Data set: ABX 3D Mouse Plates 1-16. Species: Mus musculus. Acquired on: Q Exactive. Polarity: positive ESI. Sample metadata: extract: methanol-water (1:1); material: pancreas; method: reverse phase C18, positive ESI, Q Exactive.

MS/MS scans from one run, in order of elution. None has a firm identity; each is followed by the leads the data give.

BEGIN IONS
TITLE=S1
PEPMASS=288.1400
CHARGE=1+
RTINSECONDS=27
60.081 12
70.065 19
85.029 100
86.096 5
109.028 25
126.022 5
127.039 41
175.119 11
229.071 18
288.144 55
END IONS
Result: Small ions: 85.029 C4H5O2+, 70.065 C4H8N+, 60.081 C3H10N+. No formula scored well. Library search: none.

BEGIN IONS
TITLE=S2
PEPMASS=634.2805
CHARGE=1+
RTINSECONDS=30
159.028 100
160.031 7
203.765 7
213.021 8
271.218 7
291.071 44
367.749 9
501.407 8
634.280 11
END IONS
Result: Best ion formula, uncertain: C26H41N7NaO10+. Another ion of the same compound would help confirm this. (p = 0.81)

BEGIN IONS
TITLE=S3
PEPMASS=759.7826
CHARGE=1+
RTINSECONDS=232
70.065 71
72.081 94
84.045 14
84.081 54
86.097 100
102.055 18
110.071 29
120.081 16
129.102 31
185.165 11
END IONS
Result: Small ions: 86.097 C5H12N+, 72.081 C4H10N+, 70.065 C4H8N+. No formula scored well. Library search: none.
